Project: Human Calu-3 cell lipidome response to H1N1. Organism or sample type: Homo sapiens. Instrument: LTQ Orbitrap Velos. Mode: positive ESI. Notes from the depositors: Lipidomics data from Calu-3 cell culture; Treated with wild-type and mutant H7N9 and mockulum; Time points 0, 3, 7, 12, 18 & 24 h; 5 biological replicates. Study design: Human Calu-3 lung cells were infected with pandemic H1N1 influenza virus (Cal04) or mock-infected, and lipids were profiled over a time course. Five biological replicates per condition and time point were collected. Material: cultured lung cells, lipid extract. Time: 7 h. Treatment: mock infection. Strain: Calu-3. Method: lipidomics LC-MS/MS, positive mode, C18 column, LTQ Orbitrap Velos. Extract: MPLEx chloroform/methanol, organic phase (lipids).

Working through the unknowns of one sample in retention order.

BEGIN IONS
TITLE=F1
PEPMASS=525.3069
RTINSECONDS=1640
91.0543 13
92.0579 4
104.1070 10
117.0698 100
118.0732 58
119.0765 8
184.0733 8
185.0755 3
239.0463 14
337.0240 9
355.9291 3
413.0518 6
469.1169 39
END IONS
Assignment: Small ions: 117.0698 C9H9+, 104.1070 C5H14NO+, 91.0543 C7H7+.

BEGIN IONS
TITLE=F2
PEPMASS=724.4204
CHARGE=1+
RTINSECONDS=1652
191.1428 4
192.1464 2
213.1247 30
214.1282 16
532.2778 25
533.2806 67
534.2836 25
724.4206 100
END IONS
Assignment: Ion formula probably C42H57N3NaO6+. The selected precursor is its M+2 isotope peak. (p = 0.59)

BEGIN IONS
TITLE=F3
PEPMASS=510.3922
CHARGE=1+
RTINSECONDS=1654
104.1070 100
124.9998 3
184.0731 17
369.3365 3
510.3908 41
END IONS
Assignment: C26H57NO6P+; most likely C26H56NO6P as [M+H]+. No structure assigned. (p = 0.97).
Peak assignments: 510.3908: precursor; 184.0731: C5H15NO4P+; 104.1070: C5H14NO+

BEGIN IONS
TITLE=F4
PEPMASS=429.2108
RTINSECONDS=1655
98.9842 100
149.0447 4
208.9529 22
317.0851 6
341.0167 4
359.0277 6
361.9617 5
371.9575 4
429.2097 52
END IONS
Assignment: C20H38NaO4S2+; most likely C20H38O4S2 as [M+Na]+. No structure assigned. This ion alone may not settle the call. (p = 0.85).
Peak assignments: 429.2097: precursor; 317.0851: C12H22NaO4S2+

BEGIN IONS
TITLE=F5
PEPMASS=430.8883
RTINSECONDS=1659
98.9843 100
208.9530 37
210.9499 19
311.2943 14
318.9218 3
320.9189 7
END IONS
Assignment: Likely inorganic or metal-containing ion. (p = 0.80)

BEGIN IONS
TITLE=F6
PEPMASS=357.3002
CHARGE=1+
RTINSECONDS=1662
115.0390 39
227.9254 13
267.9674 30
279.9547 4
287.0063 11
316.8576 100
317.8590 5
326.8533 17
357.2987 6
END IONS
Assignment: Ion formula probably C21H41O4+. Some main peaks are unassigned, so the spectrum may be mixed.

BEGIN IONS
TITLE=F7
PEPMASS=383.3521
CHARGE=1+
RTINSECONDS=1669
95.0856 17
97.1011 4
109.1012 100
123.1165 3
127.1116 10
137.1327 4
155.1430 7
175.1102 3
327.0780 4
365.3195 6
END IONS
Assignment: C24H47O3+; most likely C24H46O3 as [M+H]+. No structure assigned. Likely class: Fatty Acyls. (p = 0.84).
Peak assignments: 155.1430: C10H19O+; 127.1116: C8H15O+; 109.1012: C8H13+; 97.1011: C7H13+; 95.0856: C7H11+

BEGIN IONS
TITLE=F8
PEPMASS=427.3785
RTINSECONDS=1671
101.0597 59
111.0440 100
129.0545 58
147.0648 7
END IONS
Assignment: C26H51O4+; most likely C26H50O4 as [M+H]+. No structure assigned. Likely class: Fatty Acyls. (p = 0.99).
Candidates for C26H50O4 [M+H]+, with the chance of each: bis(8-methylnonyl) hexanedioate, CC(C)CCCCCCCOC(=O)CCCCC(=O)OCCCCCCCC(C)C (0.21); didecyl hexanedioate, CCCCCCCCCCOC(=O)CCCCC(=O)OCCCCCCCCCC (0.08); bis(5-methyl-2-propan-2-ylhexyl) hexanedioate, CC(C)CCC(COC(=O)CCCCC(=O)OCC(CCC(C)C)C(C)C)C(C)C (0.03); something else (0.68)
Peak assignments: 147.0648: C6H11O4+; 129.0545: C6H9O3+; 111.0440: C6H7O2+; 101.0597: C5H9O2+

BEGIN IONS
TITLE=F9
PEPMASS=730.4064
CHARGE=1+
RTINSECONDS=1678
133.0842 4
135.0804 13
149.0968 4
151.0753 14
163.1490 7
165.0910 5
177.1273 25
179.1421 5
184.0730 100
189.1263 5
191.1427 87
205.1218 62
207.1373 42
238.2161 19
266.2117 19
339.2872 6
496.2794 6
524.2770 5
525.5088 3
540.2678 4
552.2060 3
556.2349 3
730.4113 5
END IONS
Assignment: Small ions: 163.1490 C12H19+, 135.0804 C9H11O+.

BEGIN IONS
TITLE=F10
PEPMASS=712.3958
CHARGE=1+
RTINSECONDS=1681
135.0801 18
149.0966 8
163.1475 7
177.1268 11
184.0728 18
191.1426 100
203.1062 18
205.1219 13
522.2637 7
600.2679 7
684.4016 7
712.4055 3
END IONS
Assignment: Small ions: 163.1475 C12H19+, 149.0966 C10H13O+.

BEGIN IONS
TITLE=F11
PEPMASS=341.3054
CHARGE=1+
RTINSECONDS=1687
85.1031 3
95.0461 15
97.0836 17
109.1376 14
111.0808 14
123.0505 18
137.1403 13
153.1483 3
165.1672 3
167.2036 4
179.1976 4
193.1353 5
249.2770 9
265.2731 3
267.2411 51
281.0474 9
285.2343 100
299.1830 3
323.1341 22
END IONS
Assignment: The ion is C21H41O3+. This scan alone may not settle the call.

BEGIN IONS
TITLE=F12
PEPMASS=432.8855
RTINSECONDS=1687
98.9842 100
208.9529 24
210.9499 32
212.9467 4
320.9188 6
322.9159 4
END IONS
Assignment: Likely inorganic or metal-containing ion. (p = 0.80)

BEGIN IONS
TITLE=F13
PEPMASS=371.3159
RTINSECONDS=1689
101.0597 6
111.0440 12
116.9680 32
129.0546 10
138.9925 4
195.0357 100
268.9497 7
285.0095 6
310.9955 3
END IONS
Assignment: The ion is C22H43O4+. Some main peaks are unassigned, so the spectrum may be mixed.

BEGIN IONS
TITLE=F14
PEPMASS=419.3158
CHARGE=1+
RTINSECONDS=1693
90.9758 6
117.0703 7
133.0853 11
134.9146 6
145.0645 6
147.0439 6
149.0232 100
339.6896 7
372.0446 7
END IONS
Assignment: C26H43O4+; most likely C26H42O4 as [M+H]+. No structure assigned. (p = 0.70).
Candidates for C26H42O4 [M+H]+, with the chance of each: Diisononyl phthalate, CC(C)CCCCCCOC(=O)c1ccccc1C(=O)OCCCCCCC(C)C (0.18); Octyl decyl phthalate, CCCCCCCCCCOC(=O)c1ccccc1C(=O)OCCCCCCCC (0.06); Di(2-nonyl) phthalate, CCCCCCCC(C)OC(=O)c1ccccc1C(=O)OC(C)CCCCCCC (0.03); Dinonyl phthalate, CCCCCCCCCOC(=O)c1ccccc1C(=O)OCCCCCCCCC (0.03); something else (0.70)
Peak assignments: 149.0232: C8H5O3+; 147.0439: C9H7O2+; 145.0645: C10H9O+; 117.0703: C9H9+

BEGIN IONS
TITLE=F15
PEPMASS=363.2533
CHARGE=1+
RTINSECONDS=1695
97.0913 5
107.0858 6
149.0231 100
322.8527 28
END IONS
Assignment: Tentatively Diheptyl phthalate, CCCCCCCOC(=O)c1ccccc1C(=O)OCCCCCCC or a related isomer (C22H34O4, [M+H]+). (p = 0.61).
Candidates for C22H34O4 [M+H]+, with the chance of each: Diheptyl phthalate, CCCCCCCOC(=O)c1ccccc1C(=O)OCCCCCCC (0.27); Diisoheptyl phthalate, CC(C)CCCCOC(=O)c1ccccc1C(=O)OCCCCC(C)C (0.07); something else (0.66)
Peak assignments: 149.0231: C8H5O3+; 107.0858: C8H11+

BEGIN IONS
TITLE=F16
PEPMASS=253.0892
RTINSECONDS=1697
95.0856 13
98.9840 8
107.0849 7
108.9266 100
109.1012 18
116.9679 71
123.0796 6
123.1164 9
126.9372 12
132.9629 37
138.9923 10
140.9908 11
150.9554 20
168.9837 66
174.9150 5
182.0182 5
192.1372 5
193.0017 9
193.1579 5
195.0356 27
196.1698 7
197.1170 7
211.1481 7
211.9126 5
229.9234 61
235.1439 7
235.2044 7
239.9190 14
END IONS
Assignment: Small ions: 123.1164 C9H15+, 109.1012 C8H13+, 107.0849 C8H11+, 95.0856 C7H11+.

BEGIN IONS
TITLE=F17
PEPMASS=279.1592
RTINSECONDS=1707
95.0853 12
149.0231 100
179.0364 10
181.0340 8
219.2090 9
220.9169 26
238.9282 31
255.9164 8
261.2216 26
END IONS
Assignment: C16H23O4+; most likely C16H22O4 as [M+H]+. No structure assigned. This scan alone may not settle the call. (p = 0.85).
Candidates for C16H22O4 [M+H]+, with the chance of each: Dibutyl phthalate, CCCCOC(=O)c1ccccc1C(=O)OCCCC (0.08); Octyl hydrogen phthalate, CCCCCCCCOC(=O)c1ccccc1C(=O)O (0.03); Diisobutyl phthalate, CC(C)COC(=O)c1ccccc1C(=O)OCC(C)C (0.03); something else (0.86)
Peak assignments: 149.0231: C8H5O3+; 95.0853: C7H11+

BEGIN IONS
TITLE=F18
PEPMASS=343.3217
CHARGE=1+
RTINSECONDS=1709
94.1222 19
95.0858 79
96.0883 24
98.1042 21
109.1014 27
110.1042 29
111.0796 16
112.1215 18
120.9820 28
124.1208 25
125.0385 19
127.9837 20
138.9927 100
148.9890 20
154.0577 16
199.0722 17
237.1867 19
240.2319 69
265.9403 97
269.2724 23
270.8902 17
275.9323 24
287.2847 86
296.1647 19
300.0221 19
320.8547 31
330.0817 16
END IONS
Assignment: Small ions: 109.1014 C8H13+, 95.0858 C7H11+.

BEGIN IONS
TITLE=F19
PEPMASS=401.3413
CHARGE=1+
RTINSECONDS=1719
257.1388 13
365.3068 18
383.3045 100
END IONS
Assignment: The ion is C27H45O2+. This scan alone may not settle the call. Some main peaks are unassigned, so the spectrum may be mixed.
